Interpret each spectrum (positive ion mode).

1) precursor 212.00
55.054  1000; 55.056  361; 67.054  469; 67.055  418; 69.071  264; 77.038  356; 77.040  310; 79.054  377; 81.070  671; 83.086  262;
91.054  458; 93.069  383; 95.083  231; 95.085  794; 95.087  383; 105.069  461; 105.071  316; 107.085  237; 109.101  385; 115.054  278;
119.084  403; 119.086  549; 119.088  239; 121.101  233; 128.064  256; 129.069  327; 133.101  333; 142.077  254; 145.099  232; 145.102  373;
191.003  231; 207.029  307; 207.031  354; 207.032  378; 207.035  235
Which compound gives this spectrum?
No annotation. RT 12.4 min.

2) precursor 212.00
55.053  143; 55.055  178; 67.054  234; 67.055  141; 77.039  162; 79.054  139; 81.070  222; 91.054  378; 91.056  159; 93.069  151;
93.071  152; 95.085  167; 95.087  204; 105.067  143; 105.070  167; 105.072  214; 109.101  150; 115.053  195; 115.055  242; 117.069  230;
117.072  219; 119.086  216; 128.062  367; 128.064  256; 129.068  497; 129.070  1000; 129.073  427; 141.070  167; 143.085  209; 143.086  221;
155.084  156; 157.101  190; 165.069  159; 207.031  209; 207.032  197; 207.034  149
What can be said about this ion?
Unassigned. RT 13.4 min.

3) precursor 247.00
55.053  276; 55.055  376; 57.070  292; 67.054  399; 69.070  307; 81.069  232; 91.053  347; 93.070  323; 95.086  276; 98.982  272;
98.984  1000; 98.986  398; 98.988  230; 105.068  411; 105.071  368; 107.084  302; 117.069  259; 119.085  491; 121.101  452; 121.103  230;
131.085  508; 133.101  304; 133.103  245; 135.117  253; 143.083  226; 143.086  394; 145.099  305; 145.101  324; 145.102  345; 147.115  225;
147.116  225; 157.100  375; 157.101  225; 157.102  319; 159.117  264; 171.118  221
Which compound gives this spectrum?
No annotation. RT 13.1 min.

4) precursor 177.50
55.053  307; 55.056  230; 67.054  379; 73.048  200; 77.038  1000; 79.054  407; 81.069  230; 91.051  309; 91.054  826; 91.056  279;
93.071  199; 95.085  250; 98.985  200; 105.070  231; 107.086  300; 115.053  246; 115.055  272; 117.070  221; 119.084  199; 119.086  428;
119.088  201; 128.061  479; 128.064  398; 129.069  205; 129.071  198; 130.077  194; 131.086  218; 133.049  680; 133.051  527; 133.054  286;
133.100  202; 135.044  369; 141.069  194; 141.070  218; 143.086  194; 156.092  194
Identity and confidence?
Not annotated. RT 12.6 min.

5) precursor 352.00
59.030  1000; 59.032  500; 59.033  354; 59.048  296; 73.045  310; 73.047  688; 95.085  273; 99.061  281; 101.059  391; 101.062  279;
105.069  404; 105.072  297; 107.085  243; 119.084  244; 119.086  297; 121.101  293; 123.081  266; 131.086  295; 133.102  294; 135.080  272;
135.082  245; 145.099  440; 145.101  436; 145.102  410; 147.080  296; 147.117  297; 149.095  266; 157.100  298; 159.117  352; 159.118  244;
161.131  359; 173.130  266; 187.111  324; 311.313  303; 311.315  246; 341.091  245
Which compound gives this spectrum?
By mass alone: 147.117 C11H15+, 147.080 C10H11O+, 135.080 C9H11O+, 131.086 C10H11+, 123.081 C8H11O+, 119.086 C9H11+, 107.085 C8H11+, 101.059 C5H9O2+. RT 12.3 min.

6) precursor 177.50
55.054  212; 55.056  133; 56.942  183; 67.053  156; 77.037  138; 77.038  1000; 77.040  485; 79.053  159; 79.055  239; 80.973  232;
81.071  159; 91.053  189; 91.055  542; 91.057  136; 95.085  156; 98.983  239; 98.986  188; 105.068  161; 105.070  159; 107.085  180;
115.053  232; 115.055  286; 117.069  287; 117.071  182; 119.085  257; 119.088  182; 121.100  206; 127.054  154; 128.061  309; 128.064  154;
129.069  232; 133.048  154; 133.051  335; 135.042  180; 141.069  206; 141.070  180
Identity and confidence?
Unassigned. RT 13.2 min.

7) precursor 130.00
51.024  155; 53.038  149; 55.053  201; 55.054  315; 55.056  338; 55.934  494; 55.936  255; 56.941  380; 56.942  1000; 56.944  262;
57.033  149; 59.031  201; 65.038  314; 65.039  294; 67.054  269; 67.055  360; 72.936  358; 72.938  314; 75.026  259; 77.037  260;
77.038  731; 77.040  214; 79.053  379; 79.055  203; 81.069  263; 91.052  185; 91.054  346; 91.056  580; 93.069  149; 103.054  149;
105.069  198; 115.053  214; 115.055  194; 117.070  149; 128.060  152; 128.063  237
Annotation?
No annotation. RT 13.1 min.

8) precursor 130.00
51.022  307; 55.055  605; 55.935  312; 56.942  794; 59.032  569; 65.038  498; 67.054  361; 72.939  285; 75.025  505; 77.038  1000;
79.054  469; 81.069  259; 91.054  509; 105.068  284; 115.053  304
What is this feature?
Unknown. RT 11.4 min.

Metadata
Source given for the study: Water
Preparation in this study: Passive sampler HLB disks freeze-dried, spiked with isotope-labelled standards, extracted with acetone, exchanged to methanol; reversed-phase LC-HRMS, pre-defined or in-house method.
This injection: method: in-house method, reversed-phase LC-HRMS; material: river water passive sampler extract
